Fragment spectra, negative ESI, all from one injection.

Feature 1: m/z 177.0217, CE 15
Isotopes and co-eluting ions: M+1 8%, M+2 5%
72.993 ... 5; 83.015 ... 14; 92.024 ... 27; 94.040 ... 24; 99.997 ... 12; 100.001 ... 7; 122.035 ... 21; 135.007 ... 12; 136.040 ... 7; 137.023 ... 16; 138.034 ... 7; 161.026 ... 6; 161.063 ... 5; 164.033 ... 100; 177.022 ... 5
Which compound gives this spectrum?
Tentative composition C6H7O6-. What was isolated is the M+2 isotope of that ion. tR 1.9 min.

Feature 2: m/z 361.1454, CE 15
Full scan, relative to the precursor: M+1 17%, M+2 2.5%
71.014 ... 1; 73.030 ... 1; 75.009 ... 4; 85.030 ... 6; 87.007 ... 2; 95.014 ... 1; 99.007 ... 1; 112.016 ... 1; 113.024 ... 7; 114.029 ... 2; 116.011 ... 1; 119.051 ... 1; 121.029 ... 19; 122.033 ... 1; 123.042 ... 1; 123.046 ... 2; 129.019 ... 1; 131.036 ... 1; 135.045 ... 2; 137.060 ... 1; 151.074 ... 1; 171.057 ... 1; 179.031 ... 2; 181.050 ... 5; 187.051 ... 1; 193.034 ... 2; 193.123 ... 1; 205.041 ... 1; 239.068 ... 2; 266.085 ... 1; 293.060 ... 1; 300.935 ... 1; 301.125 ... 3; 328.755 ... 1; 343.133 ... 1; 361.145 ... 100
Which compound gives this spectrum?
Losses from the precursor: C2H4O2 to 301.125. No confident formula. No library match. tR 2.2 min.

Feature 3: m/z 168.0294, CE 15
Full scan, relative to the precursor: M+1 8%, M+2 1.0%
66.035 ... 6 (C4H4N- loss of C3H2O4); 95.013 ... 6 (C5H3O2- loss of C2H3NO2); 108.021 ... 100; 124.013 ... 5; 140.041 ... 6; 144.046 ... 43; 150.029 ... 5; 152.012 ... 70; 153.017 ... 32; 154.019 ... 12
Annotation?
Tentative composition C7H6NO4-. Estimated probability 0.74. tR 2.1 min.
Structure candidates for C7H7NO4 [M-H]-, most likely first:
  amino 3,4-dihydroxybenzoate, NOC(=O)c1ccc(O)c(O)c1 (19%)
  amino 2,5-dihydroxybenzoate, NOC(=O)c1cc(O)ccc1O (5%)
  Didox, O=C(NO)c1ccc(O)c(O)c1 (4%)
  something else (72%)

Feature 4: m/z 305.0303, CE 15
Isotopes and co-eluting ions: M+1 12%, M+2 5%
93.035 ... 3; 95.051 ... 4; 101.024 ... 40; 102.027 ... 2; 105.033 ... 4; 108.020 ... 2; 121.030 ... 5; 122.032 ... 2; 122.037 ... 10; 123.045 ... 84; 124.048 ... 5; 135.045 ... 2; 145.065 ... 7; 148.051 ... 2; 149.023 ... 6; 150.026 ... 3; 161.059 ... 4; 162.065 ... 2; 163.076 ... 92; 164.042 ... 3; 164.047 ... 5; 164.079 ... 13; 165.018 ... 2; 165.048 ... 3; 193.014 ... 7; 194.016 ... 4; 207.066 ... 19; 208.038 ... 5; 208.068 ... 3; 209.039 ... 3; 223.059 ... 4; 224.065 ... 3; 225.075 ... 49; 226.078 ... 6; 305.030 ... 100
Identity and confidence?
Losses from the precursor: SO3 to 225.075. No confident formula. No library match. tR 2.2 min.

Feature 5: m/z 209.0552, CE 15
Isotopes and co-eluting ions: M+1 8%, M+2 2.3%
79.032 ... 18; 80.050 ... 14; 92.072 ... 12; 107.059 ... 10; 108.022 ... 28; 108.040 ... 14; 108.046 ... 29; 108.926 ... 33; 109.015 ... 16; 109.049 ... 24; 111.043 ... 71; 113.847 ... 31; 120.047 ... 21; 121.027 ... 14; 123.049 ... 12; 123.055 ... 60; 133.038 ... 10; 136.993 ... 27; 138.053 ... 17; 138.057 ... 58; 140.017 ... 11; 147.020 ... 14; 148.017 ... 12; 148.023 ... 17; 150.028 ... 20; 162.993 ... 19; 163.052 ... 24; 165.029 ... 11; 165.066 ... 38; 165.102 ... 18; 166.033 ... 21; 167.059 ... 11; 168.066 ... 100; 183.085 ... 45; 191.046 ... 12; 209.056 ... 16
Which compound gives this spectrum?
Losses from the precursor: CO2 to 165.066, C3H2O3 to 123.055. No confident formula. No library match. tR 1.9 min.

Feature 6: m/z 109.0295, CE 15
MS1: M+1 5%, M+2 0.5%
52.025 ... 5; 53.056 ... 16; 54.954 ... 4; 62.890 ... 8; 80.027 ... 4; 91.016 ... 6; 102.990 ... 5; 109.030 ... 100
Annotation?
The ion is C6H5O2-. Possibly formed in the source. tR 2.2 min.

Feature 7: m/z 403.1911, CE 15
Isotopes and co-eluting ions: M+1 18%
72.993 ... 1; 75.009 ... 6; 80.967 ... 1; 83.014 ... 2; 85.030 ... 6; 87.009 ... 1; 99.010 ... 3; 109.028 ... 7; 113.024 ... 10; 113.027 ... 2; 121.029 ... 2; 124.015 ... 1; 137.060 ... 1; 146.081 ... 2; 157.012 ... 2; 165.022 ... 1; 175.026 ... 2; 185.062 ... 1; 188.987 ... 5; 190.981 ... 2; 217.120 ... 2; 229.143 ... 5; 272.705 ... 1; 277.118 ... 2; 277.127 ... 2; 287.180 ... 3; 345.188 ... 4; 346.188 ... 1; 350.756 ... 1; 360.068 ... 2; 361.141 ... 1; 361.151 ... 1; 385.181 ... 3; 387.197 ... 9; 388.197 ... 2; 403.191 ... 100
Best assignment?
Losses from the precursor: H2O to 385.181. No confident formula. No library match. tR 2.2 min.

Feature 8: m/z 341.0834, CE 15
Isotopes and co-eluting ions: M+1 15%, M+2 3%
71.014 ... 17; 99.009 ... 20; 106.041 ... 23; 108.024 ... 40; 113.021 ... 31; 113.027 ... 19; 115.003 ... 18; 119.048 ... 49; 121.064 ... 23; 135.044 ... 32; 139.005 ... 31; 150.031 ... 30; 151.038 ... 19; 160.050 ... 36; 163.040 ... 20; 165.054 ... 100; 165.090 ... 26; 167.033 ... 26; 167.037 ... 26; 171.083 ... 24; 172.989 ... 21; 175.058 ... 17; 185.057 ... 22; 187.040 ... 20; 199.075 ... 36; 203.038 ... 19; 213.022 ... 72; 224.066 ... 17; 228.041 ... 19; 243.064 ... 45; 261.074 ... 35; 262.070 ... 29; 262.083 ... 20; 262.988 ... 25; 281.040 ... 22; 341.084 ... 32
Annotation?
Losses from the precursor: C6H8O6 to 165.054. No confident formula. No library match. tR 2.3 min.

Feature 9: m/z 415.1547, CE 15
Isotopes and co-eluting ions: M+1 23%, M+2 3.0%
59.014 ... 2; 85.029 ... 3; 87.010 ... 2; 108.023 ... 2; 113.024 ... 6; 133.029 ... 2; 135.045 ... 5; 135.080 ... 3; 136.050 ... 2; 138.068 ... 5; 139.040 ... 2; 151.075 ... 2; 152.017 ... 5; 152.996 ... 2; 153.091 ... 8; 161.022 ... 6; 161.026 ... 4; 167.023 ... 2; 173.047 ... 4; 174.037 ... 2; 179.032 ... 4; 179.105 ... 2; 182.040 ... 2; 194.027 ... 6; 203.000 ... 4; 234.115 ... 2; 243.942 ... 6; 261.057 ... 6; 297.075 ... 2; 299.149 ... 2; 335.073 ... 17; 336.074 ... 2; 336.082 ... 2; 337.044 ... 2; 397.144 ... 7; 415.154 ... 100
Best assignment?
Losses from the precursor: H2O to 397.144. Candidate ion formulas, none certain: C18H27N2O7S- (93% of fragment height). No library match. tR 2.4 min.

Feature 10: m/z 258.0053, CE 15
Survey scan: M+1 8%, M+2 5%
93.035 ... 8 (C6H5O- loss of C3H3NO5S); 107.050 ... 3; 119.050 ... 67 (C8H7O- loss of CHNO5S); 120.048 ... 2; 120.053 ... 7; 121.029 ... 100 (C7H5O2- loss of C2H3NO4S); 122.034 ... 4; 133.031 ... 4 (C8H5O2- loss of CH3NO4S); 134.021 ... 3; 134.036 ... 3; 135.045 ... 23 (C8H7O2- loss of CHNO4S); 136.038 ... 4; 137.024 ... 3; 137.062 ... 2; 161.023 ... 3; 163.026 ... 14; 163.039 ... 24 (C9H7O3- loss of HNO3S); 164.068 ... 2; 178.050 ... 22 (C9H8NO3- loss of SO3); 179.055 ... 4; 180.065 ... 23; 181.050 ... 34; 181.070 ... 3; 182.053 ... 2; 182.083 ... 5; 199.005 ... 44; 200.002 ... 2; 200.986 ... 17 (C7H5O5S- loss of C2H3NO); 201.011 ... 4; 215.003 ... 3; 227.995 ... 4; 258.006 ... 4 (precursor)
Which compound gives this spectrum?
Likely formula C9H9NO6S ([M-H]-, ion C9H8NO6S-). This scan alone may not settle the call. Estimated probability 0.90. tR 2.0 min.

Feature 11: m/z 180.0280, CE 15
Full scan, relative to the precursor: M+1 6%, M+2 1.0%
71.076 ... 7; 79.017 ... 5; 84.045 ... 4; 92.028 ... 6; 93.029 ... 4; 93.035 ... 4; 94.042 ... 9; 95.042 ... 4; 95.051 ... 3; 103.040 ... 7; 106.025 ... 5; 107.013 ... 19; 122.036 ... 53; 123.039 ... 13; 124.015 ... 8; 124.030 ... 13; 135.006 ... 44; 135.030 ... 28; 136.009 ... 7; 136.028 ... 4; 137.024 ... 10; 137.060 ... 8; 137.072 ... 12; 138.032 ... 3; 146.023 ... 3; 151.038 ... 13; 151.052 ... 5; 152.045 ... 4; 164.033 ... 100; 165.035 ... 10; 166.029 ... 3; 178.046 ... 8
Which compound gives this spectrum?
Losses from the precursor: CH3NO to 135.006. No confident formula. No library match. tR 2.1 min.

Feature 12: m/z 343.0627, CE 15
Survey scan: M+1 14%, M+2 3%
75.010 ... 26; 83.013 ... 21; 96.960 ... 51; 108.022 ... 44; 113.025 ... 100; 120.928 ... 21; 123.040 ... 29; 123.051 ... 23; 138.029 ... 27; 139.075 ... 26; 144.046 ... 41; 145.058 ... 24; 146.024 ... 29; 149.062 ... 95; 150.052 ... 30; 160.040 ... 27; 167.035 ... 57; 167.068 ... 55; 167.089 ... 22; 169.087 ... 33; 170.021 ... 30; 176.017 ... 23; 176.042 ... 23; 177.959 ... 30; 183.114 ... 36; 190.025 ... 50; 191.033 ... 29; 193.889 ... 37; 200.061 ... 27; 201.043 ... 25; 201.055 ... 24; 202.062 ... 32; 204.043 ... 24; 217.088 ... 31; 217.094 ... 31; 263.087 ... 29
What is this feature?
Candidate ion formulas, none certain: C12H16N4O4PS- (87% of fragment height); C13H15N2O7S- (91% of fragment height). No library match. tR 2.1 min.

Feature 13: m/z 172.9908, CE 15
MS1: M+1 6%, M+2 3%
52.068 ... 3; 79.956 ... 4; 93.035 ... 100 (C6H5O- loss of SO3); 94.037 ... 5; 99.995 ... 2; 112.144 ... 3; 122.988 ... 2; 127.885 ... 5; 129.896 ... 2; 147.128 ... 4; 155.176 ... 3; 159.877 ... 2; 164.123 ... 3; 172.992 ... 31 (precursor)
What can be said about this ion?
Likely formula C6H6O4S ([M-H]-, ion C6H5O4S-). Likely class: Organic sulfuric acids and derivatives. This scan alone may not settle the call. Estimated probability 0.89. tR 2.4 min.
Structure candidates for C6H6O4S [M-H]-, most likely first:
  O-phenolsulfonic acid, O=S(=O)(O)c1ccccc1O (30%)
  Phenylsulfate, O=S(=O)(O)Oc1ccccc1 (13%)
  (3-hydroxyphenyl) hydrogen sulfite, O=S(O)Oc1cccc(O)c1 (5%)
  something else (52%)

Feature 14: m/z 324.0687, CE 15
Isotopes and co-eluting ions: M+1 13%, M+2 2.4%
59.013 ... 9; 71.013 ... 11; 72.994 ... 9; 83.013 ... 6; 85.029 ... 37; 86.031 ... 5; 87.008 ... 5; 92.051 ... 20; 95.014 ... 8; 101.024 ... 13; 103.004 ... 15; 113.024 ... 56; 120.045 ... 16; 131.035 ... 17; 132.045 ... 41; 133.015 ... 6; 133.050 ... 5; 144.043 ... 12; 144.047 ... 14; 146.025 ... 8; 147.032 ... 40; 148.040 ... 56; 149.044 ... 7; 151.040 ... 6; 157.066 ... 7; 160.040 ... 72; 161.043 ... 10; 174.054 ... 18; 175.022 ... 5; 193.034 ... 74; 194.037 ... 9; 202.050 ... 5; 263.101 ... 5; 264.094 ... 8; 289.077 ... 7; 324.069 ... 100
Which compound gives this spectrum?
Candidate ion formulas, none certain: C15H12F2NO5- (100% of fragment height); C9H14N3O10- (97% of fragment height). The first would be C15H13F2NO5 as [M-H]-. Assuming C15H12F2NO5-: fragment formulas: 202.050 C11H8NO3-, 175.022 C7H5F2O3-, 160.040 C9H6NO2-, 151.040 C8H7O3-, 148.040 C8H6NO2-, 133.015 C4H5O5-, 132.045 C8H6NO-, 131.035 C5H7O4-, 113.024 C5H5O3-, 103.004 C3H3O4-, 101.024 C4H5O3-, 87.008 C3H3O3-, 85.029 C4H5O2-, 83.013 C4H3O2-, 72.994 C2HO3-, 71.013 C3H3O2-, 59.013 C2H3O2-. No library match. tR 2.1 min.

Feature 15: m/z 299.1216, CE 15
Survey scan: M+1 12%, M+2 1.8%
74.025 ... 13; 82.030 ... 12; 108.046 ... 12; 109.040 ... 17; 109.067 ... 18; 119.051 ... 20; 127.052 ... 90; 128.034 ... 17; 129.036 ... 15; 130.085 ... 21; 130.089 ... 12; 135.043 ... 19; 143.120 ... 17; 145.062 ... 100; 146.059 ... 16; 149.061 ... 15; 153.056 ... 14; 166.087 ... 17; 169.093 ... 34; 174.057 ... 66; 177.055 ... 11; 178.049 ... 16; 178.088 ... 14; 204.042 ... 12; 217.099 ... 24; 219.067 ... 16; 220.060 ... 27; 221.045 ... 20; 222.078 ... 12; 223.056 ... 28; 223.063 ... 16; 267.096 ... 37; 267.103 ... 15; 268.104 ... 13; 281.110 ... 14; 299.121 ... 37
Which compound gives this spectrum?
Losses from the precursor: H2O to 281.110, CH4O to 267.096. No confident formula. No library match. tR 2.1 min.

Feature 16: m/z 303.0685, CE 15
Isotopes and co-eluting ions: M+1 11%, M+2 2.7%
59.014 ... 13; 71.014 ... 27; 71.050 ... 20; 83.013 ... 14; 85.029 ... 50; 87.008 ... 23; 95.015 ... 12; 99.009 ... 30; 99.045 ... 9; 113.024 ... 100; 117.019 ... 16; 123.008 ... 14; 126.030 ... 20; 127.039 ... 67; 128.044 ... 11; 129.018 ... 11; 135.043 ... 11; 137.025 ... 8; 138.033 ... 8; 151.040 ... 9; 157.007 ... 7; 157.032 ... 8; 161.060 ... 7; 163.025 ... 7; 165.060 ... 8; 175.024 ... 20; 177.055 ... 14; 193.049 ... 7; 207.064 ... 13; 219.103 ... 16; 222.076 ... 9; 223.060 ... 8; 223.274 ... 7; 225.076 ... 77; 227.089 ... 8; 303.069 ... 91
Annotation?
No confident formula. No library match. tR 2.0 min.

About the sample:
Acquired on: Waters SYNAPT G2-S
